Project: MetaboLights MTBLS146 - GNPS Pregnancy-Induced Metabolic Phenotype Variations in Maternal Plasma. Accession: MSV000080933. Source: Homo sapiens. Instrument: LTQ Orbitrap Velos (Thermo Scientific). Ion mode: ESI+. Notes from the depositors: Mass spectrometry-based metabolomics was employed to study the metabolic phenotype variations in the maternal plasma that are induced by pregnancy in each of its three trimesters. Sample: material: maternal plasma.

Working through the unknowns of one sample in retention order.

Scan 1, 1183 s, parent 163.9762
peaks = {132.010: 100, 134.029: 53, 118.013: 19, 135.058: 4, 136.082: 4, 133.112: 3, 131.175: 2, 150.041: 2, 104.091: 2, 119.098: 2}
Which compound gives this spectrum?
Likely inorganic or metal-containing ion. This scan alone may not settle the call.

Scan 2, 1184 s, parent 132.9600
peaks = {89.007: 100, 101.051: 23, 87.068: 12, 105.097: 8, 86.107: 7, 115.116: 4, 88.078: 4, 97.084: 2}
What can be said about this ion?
Likely inorganic or metal-containing ion. This scan alone may not settle the call.

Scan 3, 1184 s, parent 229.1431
peaks = {211.132: (100, "C12H19O3+ (loss of H2O)"), 147.084: 45, 129.080: 39, 193.107: 14, 111.086: 6, 197.073: 5, 141.118: 4, 101.136: 3}
Identity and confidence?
Ion formula probably C12H21O4+. This scan alone may not settle the call.

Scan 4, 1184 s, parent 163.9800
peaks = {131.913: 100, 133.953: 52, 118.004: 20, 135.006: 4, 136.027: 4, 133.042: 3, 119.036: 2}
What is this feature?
Likely inorganic or metal-containing ion. This scan alone may not settle the call.

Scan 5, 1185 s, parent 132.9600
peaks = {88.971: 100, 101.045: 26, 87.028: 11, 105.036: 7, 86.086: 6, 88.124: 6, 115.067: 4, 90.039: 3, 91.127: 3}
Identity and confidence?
Likely inorganic or metal-containing ion. This scan alone may not settle the call.

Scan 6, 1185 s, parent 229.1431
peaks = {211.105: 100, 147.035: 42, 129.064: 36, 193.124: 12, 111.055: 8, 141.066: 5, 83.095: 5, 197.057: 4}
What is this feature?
Ion formula probably C12H21O4+. This scan alone may not settle the call. Much of the strong signal is not assigned to this ion.

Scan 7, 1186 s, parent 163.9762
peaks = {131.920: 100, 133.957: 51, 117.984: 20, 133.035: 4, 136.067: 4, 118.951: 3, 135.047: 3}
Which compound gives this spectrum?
Likely inorganic or metal-containing ion. This scan alone may not settle the call.

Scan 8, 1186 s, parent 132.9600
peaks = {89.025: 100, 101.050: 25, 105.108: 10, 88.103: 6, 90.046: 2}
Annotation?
Likely inorganic or metal-containing ion. This scan alone may not settle the call.

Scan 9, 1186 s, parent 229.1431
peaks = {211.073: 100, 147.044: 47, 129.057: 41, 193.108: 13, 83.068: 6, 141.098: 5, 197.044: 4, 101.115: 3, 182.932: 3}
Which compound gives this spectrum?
Ion formula probably C12H21O4+. This scan alone may not settle the call. Much of the strong signal is not assigned to this ion.

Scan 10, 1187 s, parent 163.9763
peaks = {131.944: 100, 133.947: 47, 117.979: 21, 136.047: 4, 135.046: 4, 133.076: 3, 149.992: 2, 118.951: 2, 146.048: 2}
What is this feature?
Likely inorganic or metal-containing ion. This scan alone may not settle the call.

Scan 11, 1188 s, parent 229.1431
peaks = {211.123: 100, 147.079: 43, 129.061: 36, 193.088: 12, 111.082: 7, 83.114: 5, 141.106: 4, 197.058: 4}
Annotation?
Ion formula probably C12H21O4+. This scan alone may not settle the call. Much of the strong signal is not assigned to this ion.

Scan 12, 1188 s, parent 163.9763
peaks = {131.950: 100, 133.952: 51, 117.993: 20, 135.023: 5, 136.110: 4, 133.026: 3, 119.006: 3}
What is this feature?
Likely inorganic or metal-containing ion.

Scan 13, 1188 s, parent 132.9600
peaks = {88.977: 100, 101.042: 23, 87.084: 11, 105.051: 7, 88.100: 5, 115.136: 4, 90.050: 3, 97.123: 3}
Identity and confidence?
Likely inorganic or metal-containing ion. This scan alone may not settle the call.

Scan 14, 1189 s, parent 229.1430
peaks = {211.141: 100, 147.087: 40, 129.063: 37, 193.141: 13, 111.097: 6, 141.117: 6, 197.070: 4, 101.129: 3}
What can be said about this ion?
Composition C12H21O4+; not identified further. This scan alone may not settle the call. Much of the strong signal is not assigned to this ion.

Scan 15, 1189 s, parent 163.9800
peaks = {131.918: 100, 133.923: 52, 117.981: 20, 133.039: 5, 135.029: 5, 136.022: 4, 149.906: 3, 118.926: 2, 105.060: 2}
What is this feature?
Likely inorganic or metal-containing ion.

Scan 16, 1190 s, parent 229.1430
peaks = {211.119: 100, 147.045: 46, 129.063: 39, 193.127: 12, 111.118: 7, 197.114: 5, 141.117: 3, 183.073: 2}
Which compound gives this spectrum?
Ion formula probably C12H21O4+. This scan alone may not settle the call. Much of the strong signal is not assigned to this ion.
